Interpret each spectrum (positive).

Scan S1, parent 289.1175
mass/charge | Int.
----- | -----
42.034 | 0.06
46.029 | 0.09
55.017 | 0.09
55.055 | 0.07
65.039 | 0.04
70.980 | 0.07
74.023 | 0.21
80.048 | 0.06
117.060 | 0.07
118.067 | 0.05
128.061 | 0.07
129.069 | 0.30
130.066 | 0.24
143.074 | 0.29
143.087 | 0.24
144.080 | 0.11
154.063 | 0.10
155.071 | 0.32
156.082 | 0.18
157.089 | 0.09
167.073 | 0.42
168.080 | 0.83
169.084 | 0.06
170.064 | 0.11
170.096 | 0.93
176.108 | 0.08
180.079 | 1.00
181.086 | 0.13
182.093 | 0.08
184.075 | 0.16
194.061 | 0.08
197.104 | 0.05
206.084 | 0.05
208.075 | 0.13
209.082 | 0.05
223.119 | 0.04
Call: Likely formula C15H16N2O4 ([M+H]+, ion C15H17N2O4+). Observed at 2.8 min.
Possible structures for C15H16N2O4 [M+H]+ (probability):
O=C(O)CCC1NC(C(=O)O)Cc2c1[nH]c1ccccc21 (39%)
O=C(O)CCC1(C(=O)O)NCCc2c1[nH]c1ccccc21 (7%)
something else (54%)
Annotated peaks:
209.082 C11H13O4+
208.075 C14H10NO+
194.061 C13H8NO+
184.075 C12H10NO+
181.086 C10H13O3+
180.079 C10H12O3+•
176.108 C11H14NO+
170.096 C12H12N+
168.080 C12H10N+
167.073 C12H9N+•
156.082 C11H10N+
155.071 C8H11O3+
143.074 C10H9N+•
130.066 C9H8N+
129.069 C10H9+
74.023 C2H4NO2+
65.039 C5H5+
55.055 C4H7+
55.017 C3H3O+
46.029 CH4NO+
42.034 C2H4N+

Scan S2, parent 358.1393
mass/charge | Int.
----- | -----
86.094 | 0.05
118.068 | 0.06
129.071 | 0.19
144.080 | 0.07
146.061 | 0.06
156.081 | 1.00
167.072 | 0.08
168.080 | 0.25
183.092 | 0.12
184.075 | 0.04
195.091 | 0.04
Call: Tentative composition C18H20N3O5+. Observed at 2.8 min.
Annotated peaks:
195.091 C13H11N2+
184.075 C12H10NO+
183.092 C12H11N2+
168.080 C12H10N+
156.081 C11H10N+
146.061 C9H8NO+
144.080 C10H10N+
129.071 C10H9+

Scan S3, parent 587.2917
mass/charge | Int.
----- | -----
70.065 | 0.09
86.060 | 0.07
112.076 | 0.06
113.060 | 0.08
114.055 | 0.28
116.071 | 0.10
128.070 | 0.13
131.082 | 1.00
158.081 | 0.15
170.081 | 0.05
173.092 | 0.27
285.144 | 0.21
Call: The ion is C26H43N4O11+. This scan alone may not settle the call. Observed at 3.0 min.
Annotated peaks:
285.144 C13H21N2O5+
173.092 C7H13N2O3+
170.081 C8H12NO3+
158.081 C7H12NO3+
131.082 C5H11N2O2+
128.070 C6H10NO2+
116.071 C5H10NO2+
114.055 C5H8NO2+
113.060 C6H9O2+
112.076 C6H10NO+
86.060 C4H8NO+
70.065 C4H8N+

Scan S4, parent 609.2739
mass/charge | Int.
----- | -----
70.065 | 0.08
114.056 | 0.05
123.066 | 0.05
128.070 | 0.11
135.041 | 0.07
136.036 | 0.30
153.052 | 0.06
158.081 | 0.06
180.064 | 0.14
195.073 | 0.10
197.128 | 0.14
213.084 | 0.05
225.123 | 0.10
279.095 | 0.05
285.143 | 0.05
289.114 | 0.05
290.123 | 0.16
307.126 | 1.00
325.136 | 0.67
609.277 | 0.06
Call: Likely formula C26H42N4O11 ([M+Na]+, ion C26H42N4NaO11+). Observed at 3.0 min.
Possible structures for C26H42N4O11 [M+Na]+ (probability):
CC(=O)NC(CCCN(O)C(=O)C=C(C)CCOC(=O)C(CCCN(O)C(=O)C=C(C)CCO)NC(C)=O)C(=O)O (in silico) (22%)
something else (78%)
Annotated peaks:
609.277 C26H42N4NaO11+ precursor
225.123 C11H17N2O3+
197.128 C10H17N2O2+
180.064 C7H11NNaO3+
158.081 C7H12NO3+
135.041 C6H8NaO2+
128.070 C6H10NO2+
114.056 C5H8NO2+
70.065 C4H8N+

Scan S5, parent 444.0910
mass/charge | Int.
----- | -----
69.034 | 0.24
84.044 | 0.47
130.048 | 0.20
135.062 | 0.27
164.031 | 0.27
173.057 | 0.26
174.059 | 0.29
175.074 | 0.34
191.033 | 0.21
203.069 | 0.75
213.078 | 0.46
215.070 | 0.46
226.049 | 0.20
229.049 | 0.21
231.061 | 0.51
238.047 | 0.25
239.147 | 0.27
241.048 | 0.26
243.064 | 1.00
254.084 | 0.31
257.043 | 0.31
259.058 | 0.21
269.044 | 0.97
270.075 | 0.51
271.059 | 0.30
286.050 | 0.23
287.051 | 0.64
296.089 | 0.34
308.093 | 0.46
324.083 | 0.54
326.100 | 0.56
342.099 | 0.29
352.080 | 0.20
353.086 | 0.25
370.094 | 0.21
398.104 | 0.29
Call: Mass differences fit C2H2O3 to 370.094. Fragments with one fitting formula: 84.044 C4H6NO+, 69.034 C4H5O+. Observed at 3.0 min.

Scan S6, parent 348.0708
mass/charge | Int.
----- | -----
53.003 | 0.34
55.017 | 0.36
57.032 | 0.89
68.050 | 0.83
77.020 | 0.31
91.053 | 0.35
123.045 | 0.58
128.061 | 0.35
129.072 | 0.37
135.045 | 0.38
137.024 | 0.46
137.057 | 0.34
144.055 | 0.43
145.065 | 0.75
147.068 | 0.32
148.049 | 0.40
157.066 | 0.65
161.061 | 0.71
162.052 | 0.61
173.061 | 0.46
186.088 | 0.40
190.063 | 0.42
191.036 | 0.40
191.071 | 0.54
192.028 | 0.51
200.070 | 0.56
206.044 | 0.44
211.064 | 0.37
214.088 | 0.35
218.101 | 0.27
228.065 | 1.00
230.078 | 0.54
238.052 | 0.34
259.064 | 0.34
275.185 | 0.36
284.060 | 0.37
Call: Tentative composition C16H14NO8+. This scan alone may not settle the call. Observed at 3.3 min.
Annotated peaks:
228.065 C13H10NO3+
214.088 C13H12NO2+
211.064 C13H9NO2+•
206.044 C10H8NO4+
200.070 C12H10NO2+
191.071 C11H11O3+
190.063 C11H10O3+•
147.068 C9H9NO+•
145.065 C10H9O+
137.024 C7H5O3+
135.045 C8H7O2+
128.061 C10H8+•
123.045 C7H7O2+
91.053 C7H7+
68.050 C4H6N+
57.032 C3H5O+
55.017 C3H3O+
53.003 C3HO+

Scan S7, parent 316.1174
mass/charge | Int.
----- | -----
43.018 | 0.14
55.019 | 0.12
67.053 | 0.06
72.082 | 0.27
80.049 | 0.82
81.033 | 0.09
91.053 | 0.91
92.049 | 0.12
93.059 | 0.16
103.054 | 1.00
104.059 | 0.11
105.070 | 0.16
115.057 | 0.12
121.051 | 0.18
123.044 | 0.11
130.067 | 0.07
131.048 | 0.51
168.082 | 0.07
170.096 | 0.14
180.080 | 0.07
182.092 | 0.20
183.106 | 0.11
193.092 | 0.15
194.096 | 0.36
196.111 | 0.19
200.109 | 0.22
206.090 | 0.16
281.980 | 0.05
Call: Tentative composition C17H18NO5+. This scan alone may not settle the call. Observed at 3.3 min.

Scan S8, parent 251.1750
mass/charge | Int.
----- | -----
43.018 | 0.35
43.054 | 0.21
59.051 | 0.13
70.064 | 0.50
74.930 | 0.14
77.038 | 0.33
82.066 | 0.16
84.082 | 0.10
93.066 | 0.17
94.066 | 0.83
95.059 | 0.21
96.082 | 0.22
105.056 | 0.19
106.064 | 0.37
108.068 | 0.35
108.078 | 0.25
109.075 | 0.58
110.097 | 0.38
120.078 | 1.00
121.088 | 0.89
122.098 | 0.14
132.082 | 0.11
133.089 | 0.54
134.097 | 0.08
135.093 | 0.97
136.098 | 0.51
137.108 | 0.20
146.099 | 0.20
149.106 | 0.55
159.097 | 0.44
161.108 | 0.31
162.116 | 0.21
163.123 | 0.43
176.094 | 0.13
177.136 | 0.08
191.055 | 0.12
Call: Likely formula C14H22N2O2 ([M+H]+, ion C14H23N2O2+). Observed at 3.3 min.
Annotated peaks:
176.094 C10H12N2O+•
163.123 C10H15N2+
162.116 C10H14N2+•
161.108 C10H13N2+
137.108 C8H13N2+
134.097 C9H12N+
132.082 C9H10N+
122.098 C8H12N+
121.088 C8H11N+•
110.097 C7H12N+
109.075 C6H9N2+
108.068 C6H8N2+•
106.064 C7H8N+
94.066 C6H8N+
93.066 C2H9N2O2+
84.082 C5H10N+
82.066 C5H8N+
77.038 C6H5+
43.054 C3H7+
43.018 C2H3O+

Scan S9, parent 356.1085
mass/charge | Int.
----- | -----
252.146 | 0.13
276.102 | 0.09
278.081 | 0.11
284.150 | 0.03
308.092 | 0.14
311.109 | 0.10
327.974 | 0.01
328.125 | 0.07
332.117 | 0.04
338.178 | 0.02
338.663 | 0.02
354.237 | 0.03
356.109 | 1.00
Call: Candidate ion formulas, none certain: C12H23NO9P+ (score 0.21, explains 47%). Observed at 3.3 min.

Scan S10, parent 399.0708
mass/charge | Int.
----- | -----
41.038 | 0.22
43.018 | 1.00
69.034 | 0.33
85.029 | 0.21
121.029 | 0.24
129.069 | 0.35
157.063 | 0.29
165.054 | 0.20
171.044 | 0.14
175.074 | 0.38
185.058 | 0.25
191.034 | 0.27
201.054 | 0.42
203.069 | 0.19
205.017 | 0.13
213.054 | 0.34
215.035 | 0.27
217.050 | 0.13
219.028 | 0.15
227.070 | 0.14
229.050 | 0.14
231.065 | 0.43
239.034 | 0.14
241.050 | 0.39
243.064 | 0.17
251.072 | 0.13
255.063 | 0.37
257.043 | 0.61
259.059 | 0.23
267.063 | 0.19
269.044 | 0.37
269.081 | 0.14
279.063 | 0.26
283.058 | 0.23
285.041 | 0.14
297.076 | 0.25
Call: Likely formula C20H14O9 ([M+H]+, ion C20H15O9+). Observed at 3.4 min.
Annotated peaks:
297.076 C17H13O5+
285.041 C15H9O6+
269.081 C16H13O4+
269.044 C15H9O5+
259.059 C14H11O5+
257.043 C14H9O5+
243.064 C14H11O4+
241.050 C14H9O4+
231.065 C13H11O4+
229.050 C13H9O4+
227.070 C14H11O3+
219.028 C11H7O5+
217.050 C12H9O4+
215.035 C12H7O4+
213.054 C13H9O3+
203.069 C12H11O3+
201.054 C12H9O3+
191.034 C10H7O4+
171.044 C11H7O2+
165.054 C9H9O3+
121.029 C7H5O2+
85.029 C4H5O2+
69.034 C4H5O+
43.018 C2H3O+
41.038 C3H5+

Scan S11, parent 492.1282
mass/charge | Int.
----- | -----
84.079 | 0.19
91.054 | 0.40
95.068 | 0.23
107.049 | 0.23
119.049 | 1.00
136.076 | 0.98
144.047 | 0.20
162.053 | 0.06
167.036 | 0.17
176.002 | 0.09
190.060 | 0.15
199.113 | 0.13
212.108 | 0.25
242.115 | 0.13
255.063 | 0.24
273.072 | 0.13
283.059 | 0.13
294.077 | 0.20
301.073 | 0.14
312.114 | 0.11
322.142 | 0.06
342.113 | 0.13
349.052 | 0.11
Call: Tentative composition C26H22NO9+. Observed at 3.7 min.
Annotated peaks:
342.113 C22H16NO3+
312.114 C22H16O2+•
301.073 C16H13O6+
294.077 C17H12NO4+
283.059 C16H11O5+
212.108 C14H14NO+
199.113 C14H15O+
136.076 C8H10NO+
119.049 C8H7O+
107.049 C7H7O+
91.054 C7H7+

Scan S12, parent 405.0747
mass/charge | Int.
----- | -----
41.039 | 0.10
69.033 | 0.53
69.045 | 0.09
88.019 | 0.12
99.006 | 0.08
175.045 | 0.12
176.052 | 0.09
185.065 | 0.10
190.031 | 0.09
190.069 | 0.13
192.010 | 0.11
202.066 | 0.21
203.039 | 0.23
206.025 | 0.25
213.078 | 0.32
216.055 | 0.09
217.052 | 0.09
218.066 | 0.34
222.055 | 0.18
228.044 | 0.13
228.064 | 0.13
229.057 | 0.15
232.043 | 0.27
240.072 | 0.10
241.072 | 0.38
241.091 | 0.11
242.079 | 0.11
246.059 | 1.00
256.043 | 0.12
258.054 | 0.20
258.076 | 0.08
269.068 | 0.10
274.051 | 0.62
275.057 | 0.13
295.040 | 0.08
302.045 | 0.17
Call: Fragments with one fitting formula: 69.045 C3H5N2+, 41.039 C3H5+. Candidate ion formulas, none certain: C18H17N2O7S+ (score 0.26, explains 100%). Observed at 3.8 min.

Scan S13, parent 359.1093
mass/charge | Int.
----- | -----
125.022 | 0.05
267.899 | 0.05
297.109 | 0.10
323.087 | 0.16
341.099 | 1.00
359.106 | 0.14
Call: Tentative composition C17H20NaO7+. Observed at 4.0 min.
Annotated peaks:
359.106 C17H20NaO7+ precursor
341.099 C17H18NaO6+
297.109 C16H18NaO4+
125.022 C4H6NaO3+

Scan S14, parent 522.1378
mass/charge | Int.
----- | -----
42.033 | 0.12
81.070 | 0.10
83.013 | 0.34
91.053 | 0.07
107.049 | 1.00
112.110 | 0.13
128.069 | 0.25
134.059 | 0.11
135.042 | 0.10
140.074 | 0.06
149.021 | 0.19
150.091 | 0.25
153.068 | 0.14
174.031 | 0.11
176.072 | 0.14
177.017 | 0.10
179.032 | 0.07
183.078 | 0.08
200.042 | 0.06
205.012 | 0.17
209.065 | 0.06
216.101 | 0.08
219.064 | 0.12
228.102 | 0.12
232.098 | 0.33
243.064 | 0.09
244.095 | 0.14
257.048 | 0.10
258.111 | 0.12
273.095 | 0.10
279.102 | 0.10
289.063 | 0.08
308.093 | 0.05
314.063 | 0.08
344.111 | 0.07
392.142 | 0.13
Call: Fragments with one fitting formula: 83.013 C4H3O2+, 81.070 C6H9+, 42.033 C2H4N+. Observed at 4.5 min.

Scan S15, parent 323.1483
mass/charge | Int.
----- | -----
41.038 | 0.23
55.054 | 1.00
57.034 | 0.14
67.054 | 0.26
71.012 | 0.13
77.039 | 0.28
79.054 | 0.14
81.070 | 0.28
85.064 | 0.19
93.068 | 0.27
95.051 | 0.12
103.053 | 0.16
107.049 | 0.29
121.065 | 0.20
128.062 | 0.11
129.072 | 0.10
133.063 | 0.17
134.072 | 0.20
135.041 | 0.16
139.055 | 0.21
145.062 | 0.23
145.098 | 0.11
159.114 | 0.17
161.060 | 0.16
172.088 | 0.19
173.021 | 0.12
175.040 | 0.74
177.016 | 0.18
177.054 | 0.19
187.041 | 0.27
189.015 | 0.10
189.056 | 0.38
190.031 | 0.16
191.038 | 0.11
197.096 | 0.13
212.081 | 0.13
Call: Likely formula C17H22O6 ([M+H]+, ion C17H23O6+). Observed at 4.6 min.
Annotated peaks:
197.096 C14H13O+
189.056 C11H9O3+
177.054 C10H9O3+
175.040 C10H7O3+
172.088 C12H12O+•
161.060 C10H9O2+
139.055 C11H7+
128.062 C10H8+•
121.065 C8H9O+
107.049 C7H7O+
103.053 C8H7+
85.064 C5H9O+
81.070 C6H9+
79.054 C6H7+
77.039 C6H5+
71.012 C3H3O2+
67.054 C5H7+
57.034 C3H5O+
55.054 C4H7+
41.038 C3H5+

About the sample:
Organism or sample type: Penicillium atrosanguineum
Mass spectrometer: 6545 Q-TOF LC/MS
Preparation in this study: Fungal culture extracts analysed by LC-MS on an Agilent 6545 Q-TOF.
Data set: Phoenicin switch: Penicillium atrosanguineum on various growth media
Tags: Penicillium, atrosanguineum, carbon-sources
